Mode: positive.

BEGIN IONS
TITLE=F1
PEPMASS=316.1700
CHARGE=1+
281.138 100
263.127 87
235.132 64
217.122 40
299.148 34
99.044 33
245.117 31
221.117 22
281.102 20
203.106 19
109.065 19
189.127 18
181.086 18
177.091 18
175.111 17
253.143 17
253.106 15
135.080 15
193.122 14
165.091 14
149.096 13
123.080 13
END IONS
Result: By mass alone: 149.096 C10H13O+, 109.065 C7H9O+, 99.044 C5H7O2+. Formula: undetermined. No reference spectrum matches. RT 4.8 min.

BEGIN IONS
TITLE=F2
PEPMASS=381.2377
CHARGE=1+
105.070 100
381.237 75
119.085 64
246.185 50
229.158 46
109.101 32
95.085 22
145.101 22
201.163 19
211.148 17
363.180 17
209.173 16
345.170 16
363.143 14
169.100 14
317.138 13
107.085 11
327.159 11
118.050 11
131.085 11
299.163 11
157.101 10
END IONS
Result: By mass alone: 169.100 C13H13+, 157.101 C12H13+, 131.085 C10H11+, 119.085 C9H11+, 118.050 C4H8NO3+, 109.101 C8H13+, 107.085 C8H11+, 105.070 C8H9+, 95.085 C7H11+. Formula candidates: C20H33N2O5+ 0.47. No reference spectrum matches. RT 5.3 min.

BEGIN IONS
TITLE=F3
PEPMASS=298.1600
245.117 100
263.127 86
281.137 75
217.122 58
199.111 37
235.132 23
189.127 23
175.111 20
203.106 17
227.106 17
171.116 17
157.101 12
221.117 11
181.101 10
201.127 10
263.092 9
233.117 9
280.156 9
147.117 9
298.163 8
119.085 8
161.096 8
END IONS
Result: By mass alone: 171.116 C13H15+, 147.117 C11H15+, 119.085 C9H11+. Formula: undetermined. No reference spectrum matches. RT 5.1 min.

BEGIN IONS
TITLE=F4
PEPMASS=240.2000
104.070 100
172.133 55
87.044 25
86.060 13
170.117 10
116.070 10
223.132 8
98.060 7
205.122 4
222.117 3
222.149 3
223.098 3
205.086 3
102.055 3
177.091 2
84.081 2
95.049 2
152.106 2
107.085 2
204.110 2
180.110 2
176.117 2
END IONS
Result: Formula: undetermined. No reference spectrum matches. RT 5.0 min.

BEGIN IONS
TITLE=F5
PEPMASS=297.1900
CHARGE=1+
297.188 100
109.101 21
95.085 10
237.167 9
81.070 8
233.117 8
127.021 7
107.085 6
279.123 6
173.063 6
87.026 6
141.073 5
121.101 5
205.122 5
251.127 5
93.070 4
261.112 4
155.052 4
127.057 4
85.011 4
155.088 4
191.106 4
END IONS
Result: By mass alone: 109.101 C8H13+, 107.085 C8H11+, 95.085 C7H11+, 93.070 C7H9+, 81.070 C6H9+. Formula: undetermined. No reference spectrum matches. RT 5.3 min.

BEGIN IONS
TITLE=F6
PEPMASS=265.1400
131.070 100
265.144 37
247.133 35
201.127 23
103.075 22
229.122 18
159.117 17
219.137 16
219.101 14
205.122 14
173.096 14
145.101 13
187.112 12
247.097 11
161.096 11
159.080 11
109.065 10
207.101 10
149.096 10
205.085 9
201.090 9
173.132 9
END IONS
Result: By mass alone: 131.070 C6H11O3+, 109.065 C7H9O+, 103.075 C5H11O2+. Formula: undetermined. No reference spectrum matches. RT 4.7 min.

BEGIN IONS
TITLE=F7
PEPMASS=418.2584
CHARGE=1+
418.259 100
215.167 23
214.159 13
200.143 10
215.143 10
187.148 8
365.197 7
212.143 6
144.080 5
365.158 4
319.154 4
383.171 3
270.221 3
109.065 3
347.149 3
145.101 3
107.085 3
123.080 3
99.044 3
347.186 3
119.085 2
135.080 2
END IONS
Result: Formula candidates: C24H36NO5+ 0.81. Assuming C24H36NO5+: peaks explained: 347.186 C20H27O5+, 319.154 C18H23O5+, 270.221 C19H28N+, 215.143 C15H19O+, 214.159 C15H20N+, 212.143 C15H18N+, 200.143 C14H18N+, 187.148 C14H19+, 119.085 C9H11+, 109.065 C7H9O+, 107.085 C8H11+, 99.044 C5H7O2+. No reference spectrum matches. RT 5.1 min.

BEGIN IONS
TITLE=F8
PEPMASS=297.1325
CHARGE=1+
109.101 100 C8H13+
95.085 47 C7H11+
233.117 44 C14H17O3+
81.070 40 C6H9+
237.167 37
107.085 36 C8H11+
279.122 35 C15H19O5+
251.127 30 C14H19O4+
127.021 30
205.122 30 C13H17O2+
141.073 27
121.101 27
173.063 27
93.070 26 C7H9+
87.026 26
261.112 23 C15H17O4+
187.111 22 C13H15O+
279.158 21
261.148 21
133.101 21
297.132 21 C15H21O6+ precursor
191.106 20 C12H15O2+
END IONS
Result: Likely formula C15H20O6 ([M+H]+, ion C15H21O6+). (p = 0.89). RT 5.3 min.

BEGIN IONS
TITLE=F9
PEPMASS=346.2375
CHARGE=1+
346.237 100 C21H32NO3+ precursor
311.148 15
293.137 15
247.132 9 C15H19O3+
265.143 9
275.127 8
265.106 7
311.111 6
293.173 5
245.177 5 C16H23NO+•
233.117 5 C14H17O3+
149.096 5 C10H13O+
229.122 4 C15H17O2+
99.044 4 C5H7O2+
283.116 4
328.190 4
251.127 4
283.153 4
123.080 4
205.122 4 C13H17O2+
107.085 4 C8H11+
293.101 4
END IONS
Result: Best ion formula, uncertain: C21H32NO3+. This scan alone may not settle the call. (p = 0.73). RT 5.0 min.

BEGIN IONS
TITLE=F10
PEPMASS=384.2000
349.127 100
349.165 99 C19H25O6+
331.153 73 C19H23O5+
367.137 60
303.121 56 C17H19O5+
321.132 55 C17H21O6+
303.158 54 C18H23O4+
331.116 47
367.175 45 C19H27O7+
285.148 43 C18H21O3+
313.142 39 C19H21O4+
257.117 28 C16H17O3+
321.169 28 C18H25O5+
275.127 28 C16H19O4+
285.111 27 C17H17O4+
257.153 25 C17H21O2+
229.122 22
289.143 21 C17H21O4+
243.137 20 C16H19O2+
215.107 19
213.127 19
331.190 18
END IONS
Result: Likely formula C19H26O7 ([M+NH4]+, ion C19H30NO7+). (p = 0.99). RT 5.1 min.

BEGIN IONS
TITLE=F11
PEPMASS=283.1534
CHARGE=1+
223.060 100
247.132 62 C15H19O3+
265.143 58 C15H21O4+
219.138 54 C14H19O2+
283.152 39 C15H23O5+ precursor
99.044 38 C5H7O2+
201.127 34 C14H17O+
205.122 34 C13H17O2+
159.117 29
177.127 28 C12H17O+
229.122 27 C15H17O2+
135.080 26
107.085 25 C8H11+
191.106 25 C12H15O2+
145.101 24
133.101 24
149.096 23 C10H13O+
109.065 23 C7H9O+
219.102 23
119.085 22 C9H11+
123.080 22
93.070 21 C7H9+
END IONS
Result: Likely formula C15H22O5 ([M+H]+, ion C15H23O5+). (p = 0.85). RT 5.1 min.

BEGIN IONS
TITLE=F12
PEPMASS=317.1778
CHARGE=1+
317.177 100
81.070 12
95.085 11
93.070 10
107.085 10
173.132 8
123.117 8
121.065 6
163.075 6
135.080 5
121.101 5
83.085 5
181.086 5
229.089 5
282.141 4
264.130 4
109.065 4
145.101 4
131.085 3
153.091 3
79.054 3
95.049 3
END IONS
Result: Neutral losses: H2O + NH3 to 282.141. By mass alone: 173.132 C13H17+, 131.085 C10H11+, 123.117 C9H15+, 109.065 C7H9O+, 107.085 C8H11+, 95.085 C7H11+, 95.049 C6H7O+, 93.070 C7H9+, 83.085 C6H11+, 81.070 C6H9+, 79.054 C6H7+. Formula candidates: C16H29O4S+ 0.37. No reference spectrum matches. RT 4.9 min.

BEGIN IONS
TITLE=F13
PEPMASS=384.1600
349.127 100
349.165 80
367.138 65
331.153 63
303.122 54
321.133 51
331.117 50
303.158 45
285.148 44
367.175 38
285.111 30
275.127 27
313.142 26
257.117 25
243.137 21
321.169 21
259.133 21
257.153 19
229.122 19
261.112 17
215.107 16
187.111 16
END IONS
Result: Likely calcium adduct ion: CaC13H32N2O6S+. (p = 0.72). RT 5.0 min.

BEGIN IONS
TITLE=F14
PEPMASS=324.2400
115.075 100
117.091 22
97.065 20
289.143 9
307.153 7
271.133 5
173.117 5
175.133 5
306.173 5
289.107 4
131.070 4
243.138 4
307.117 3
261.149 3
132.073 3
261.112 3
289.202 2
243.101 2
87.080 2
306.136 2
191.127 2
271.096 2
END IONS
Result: By mass alone: 117.091 C6H13O2+, 115.075 C6H11O2+, 97.065 C6H9O+. Formula: undetermined. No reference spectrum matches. RT 5.4 min.

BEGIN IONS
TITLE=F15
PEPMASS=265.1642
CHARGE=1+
131.070 100 C6H11O3+
103.075 22 C5H11O2+
247.133 19
201.127 13
219.137 11
229.121 11
159.117 10
247.106 10
205.122 9
219.101 9
187.111 8
173.096 8
161.096 8 C11H13O+
117.091 7 C6H13O2+
145.101 6
109.065 6 C7H9O+
159.080 6
119.085 6 C9H11+
207.101 6
189.091 5
173.132 5
177.091 5 C11H13O2+
END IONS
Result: Likely formula C12H24O6 ([M+H]+, ion C12H25O6+). (p = 0.74). RT 4.7 min.
Chance of each structure for C12H24O6 [M+H]+: 18-Crown-6, C1COCCOCCOCCOCCOCCO1: 19% | CC(O)COC(C)COC(C)COC(C)C(=O)O (in silico): 4% | 2-[2-(2-hydroxypropoxy)propoxy]propyl 2-hydroxypropanoate, CC(O)COC(C)COC(C)COC(=O)C(C)O: 3% | none of these: 74%

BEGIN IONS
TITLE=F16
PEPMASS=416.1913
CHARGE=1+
381.154 100 C19H25O8+
363.143 90 C19H23O7+
317.138 73 C18H21O5+
335.148 71 C18H23O6+
345.132 53 C19H21O6+
363.181 45
353.159 40 C18H25O7+
289.143 38 C17H21O4+
345.170 38
335.111 37 C17H19O7+
299.127 33 C18H19O4+
381.115 32
271.132 32 C17H19O3+
399.169 30
275.127 28 C16H19O4+
109.065 25 C7H9O+
229.122 25
95.049 25 C6H7O+
416.192 25 C19H30NO9+ precursor
317.174 24
363.105 23
321.133 23 C17H21O6+
END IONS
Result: Likely formula C19H26O9 ([M+NH4]+, ion C19H30NO9+). (p = 0.89). RT 4.7 min.

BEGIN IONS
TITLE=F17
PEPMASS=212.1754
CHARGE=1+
170.154 100 C10H20NO+
212.175 88 C11H22N3O+ precursor
152.143 34 C10H18N+
110.096 1
93.070 1
109.101 1
END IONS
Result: Likely formula C11H21N3O ([M+H]+, ion C11H22N3O+). (p = 0.82). RT 5.3 min.

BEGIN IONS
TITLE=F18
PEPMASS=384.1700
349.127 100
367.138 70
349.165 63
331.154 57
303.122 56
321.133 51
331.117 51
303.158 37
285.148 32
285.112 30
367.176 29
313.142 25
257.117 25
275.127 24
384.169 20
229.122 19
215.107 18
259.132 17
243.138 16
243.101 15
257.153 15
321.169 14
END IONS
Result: Likely metal adduct ion. (p = 0.78). RT 4.7 min.

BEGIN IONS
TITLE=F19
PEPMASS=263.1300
263.127 100 C15H19O4+ precursor
217.121 96 C14H17O2+
245.117 95 C15H17O3+
199.111 53 C14H15O+
203.106 52 C13H15O2+
157.101 43 C12H13+
175.111 43 C12H15O+
245.080 37
227.106 31 C15H15O2+
171.117 31 C13H15+
189.102 24
185.096 24 C13H13O+
143.085 24 C11H11+
161.096 23 C11H13O+
207.101 23 C12H15O3+
145.101 23
131.085 23 C10H11+
203.069 23 C12H11O3+
147.080 22 C10H11O+
119.085 22 C9H11+
175.075 21 C11H11O2+
189.127 20 C13H17O+
END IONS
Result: Best ion formula, uncertain: C15H19O4+. (p = 0.80). RT 5.2 min.

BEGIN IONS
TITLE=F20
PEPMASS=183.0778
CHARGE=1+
98.984 100 H4O4P+
127.015 43 C2H8O4P+
155.046 15 C4H12O4P+
165.054 9
123.080 6
137.096 6
165.091 5
95.085 5
109.101 4
113.963 4
81.070 3
119.085 3
183.078 2 C6H16O4P+ precursor
99.044 2
123.117 2
93.070 2
109.065 2
116.994 2
147.080 1
105.070 1
95.049 1
107.085 1
END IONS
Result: Tentatively Triethyl phosphate, CCOP(=O)(OCC)OCC or a related isomer (C6H15O4P, [M+H]+). This scan alone may not settle the call. (p = 0.69). RT 5.3 min.
Chance of each structure for C6H15O4P [M+H]+: Triethyl phosphate, CCOP(=O)(OCC)OCC: 45% | none of these: 55%

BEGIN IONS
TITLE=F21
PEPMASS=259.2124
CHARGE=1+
168.138 100 C10H18NO+
259.212 88 C12H27N4O2+ precursor
114.066 87 C4H8N3O+
200.164 38 C11H22NO2+
210.160 38 C11H20N3O+
125.096 33 C8H13O+
114.127 23 C7H16N+
107.085 23 C8H11+
223.132 21
185.117 21
205.122 17
177.127 17
121.101 16
149.096 16
159.117 15
95.085 15 C7H11+
241.121 15
93.070 15 C7H9+
123.080 15
135.117 13 C10H15+
213.128 13
84.044 12 C4H6NO+
END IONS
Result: Best ion formula, uncertain: C12H27N4O2+. (p = 0.75). RT 5.2 min.

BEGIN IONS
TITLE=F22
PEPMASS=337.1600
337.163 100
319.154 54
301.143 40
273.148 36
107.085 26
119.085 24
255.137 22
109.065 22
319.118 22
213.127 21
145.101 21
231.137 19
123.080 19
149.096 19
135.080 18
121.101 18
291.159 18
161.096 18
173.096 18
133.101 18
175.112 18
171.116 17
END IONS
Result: Likely calcium adduct ion: CaC13H31NO4S+. This scan alone may not settle the call. (p = 0.65). RT 5.2 min.
